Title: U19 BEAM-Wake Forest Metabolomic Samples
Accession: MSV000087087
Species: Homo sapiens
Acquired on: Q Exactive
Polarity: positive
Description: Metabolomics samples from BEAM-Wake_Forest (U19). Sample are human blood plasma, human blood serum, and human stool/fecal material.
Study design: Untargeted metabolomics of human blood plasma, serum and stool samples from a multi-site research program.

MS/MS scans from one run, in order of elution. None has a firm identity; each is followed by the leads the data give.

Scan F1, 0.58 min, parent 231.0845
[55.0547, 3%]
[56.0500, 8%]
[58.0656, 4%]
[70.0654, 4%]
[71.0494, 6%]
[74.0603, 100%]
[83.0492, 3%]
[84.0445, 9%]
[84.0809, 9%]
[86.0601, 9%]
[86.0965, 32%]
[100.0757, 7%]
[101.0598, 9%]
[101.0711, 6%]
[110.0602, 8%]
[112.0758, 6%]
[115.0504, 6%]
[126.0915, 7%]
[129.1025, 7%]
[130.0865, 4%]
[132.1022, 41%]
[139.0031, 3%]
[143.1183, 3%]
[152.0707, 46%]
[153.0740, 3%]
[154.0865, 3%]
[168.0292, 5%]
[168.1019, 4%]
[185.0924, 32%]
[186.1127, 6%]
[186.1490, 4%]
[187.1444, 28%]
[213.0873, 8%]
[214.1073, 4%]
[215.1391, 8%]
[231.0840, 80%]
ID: Low-mass fragments fit 152.0707 C8H10NO2+, 126.0915 C7H12NO+, 115.0504 C4H7N2O2+, 112.0758 C6H10NO+, 110.0602 C6H8NO+, 101.0711 C4H9N2O+, 101.0598 C5H9O2+, 100.0757 C5H10NO+, 86.0601 C4H8NO+, 84.0809 C5H10N+, 84.0445 C4H6NO+, 74.0603 C3H8NO+, 71.0494 C4H7O+, 56.0500 C3H6N+.

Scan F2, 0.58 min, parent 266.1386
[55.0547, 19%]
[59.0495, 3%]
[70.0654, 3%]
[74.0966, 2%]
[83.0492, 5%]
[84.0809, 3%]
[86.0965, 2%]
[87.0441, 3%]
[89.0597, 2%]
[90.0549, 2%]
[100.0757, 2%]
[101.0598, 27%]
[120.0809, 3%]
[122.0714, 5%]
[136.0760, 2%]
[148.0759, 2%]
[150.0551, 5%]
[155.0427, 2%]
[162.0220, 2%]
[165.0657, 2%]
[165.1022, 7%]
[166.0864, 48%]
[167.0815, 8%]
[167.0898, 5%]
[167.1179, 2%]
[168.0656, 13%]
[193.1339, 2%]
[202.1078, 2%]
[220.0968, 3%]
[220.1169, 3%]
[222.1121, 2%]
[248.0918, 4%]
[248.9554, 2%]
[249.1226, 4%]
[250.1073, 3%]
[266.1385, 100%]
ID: Ion formula probably C14H20NO4+. Estimated probability 0.59.
Annotated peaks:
- 266.1385 C14H20NO4+ (precursor)
- 250.1073 C13H16NO4+ (CH4 lost)
- 222.1121 C12H16NO3+ (C2H4O lost)
- 220.0968 C12H14NO3+ (C2H6O lost)
- 168.0656 C8H10NO3+ (C6H10O lost)
- 166.0864 C9H12NO2+ (C5H8O2 lost)
- 150.0551 C8H8NO2+ (C6H12O2 lost)
- 120.0809 C8H10N+ (C6H10O4 lost)
- 101.0598 C5H9O2+ (C9H11NO2 lost)
- 90.0549 C3H8NO2+ (C11H12O2 lost)
- 87.0441 C4H7O2+ (C10H13NO2 lost)
- 86.0965 C5H12N+ (C9H8O4 lost)
- 84.0809 C5H10N+ (C9H10O4 lost)
- 83.0492 C5H7O+ (C9H13NO3 lost)
- 70.0654 C4H8N+ (C10H12O4 lost)
- 59.0495 C3H7O+
- 55.0547 C4H7+

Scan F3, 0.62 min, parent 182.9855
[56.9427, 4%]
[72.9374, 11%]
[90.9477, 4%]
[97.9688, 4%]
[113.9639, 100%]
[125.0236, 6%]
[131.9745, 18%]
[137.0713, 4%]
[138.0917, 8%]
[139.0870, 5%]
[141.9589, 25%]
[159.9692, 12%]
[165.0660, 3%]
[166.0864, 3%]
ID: Likely inorganic or metal-containing ion. Estimated probability 0.80.
